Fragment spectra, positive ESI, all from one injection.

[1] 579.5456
m/z:310.312 relInt:1000 id:C20H40NO+
m/z:296.260 relInt:549 id:C18H34NO2+
m/z:282.279 relInt:411 id:C18H36NO+
m/z:324.291 relInt:404 id:C20H38NO2+
m/z:313.283 relInt:232
m/z:299.303 relInt:211
m/z:295.275 relInt:190 id:C18H35N2O+
m/z:309.328 relInt:186 id:C20H41N2+
m/z:280.261 relInt:157
m/z:579.542 relInt:148 id:C36H71N2O3+ (precursor)
Call: Likely formula C36H70N2O3 ([M+H]+, ion C36H71N2O3+). Retention time: 8.9 min.
Structure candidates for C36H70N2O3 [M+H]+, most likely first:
CCCCCCCCCCCCCCCC(=O)NCCN(C(C)=O)C(=O)CCCCCCCCCCCCCCC (in silico), p=0.13
CCCCCCCCCCCCCCCC(=O)N(CCNC(C)=O)C(=O)CCCCCCCCCCCCCCC (in silico), p=0.03
not listed, p=0.84

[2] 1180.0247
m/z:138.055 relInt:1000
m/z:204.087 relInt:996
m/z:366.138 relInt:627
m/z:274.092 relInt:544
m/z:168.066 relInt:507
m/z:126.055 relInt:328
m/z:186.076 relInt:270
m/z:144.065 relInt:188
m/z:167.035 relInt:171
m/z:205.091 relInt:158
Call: Fragments with one fitting formula: 168.066 C8H10NO3+, 138.055 C7H8NO2+, 126.055 C6H8NO2+. Retention time: 3.6 min.

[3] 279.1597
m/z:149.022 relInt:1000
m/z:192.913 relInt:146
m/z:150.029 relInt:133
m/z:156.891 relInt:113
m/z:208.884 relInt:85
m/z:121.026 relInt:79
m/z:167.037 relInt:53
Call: Likely formula C16H22O4 ([M+H]+, ion C16H23O4+). Retention time: 5.4 min.

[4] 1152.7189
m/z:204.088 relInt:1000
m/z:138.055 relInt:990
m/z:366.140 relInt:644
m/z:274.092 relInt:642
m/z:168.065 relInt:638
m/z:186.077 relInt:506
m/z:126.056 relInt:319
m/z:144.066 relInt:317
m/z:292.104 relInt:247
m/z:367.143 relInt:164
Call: Fragments with one fitting formula: 144.066 C6H10NO3+, 138.055 C7H8NO2+, 126.056 C6H8NO2+. Retention time: 3.7 min.

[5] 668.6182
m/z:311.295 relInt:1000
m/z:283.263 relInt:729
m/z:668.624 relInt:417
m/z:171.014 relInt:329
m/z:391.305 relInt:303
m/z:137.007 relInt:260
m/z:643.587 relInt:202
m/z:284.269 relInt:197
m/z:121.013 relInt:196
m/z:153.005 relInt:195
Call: Ion formula probably C41H82NO5+. Retention time: 7.3 min.

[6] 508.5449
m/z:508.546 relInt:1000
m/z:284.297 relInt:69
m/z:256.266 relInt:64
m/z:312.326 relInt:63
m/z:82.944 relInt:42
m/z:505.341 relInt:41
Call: Ion formula probably C34H70NO+. Retention time: 8.2 min.

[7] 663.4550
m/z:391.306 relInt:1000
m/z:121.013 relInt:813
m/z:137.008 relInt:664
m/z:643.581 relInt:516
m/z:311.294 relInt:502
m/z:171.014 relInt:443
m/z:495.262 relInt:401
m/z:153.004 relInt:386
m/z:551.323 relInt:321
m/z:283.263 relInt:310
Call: Ion formula C42H64O4P+; adduct and structure open. A better scan would help confirm this. Much of the strong signal is not assigned to this ion. Retention time: 8.6 min.

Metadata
Sample metadata: blank or medium control
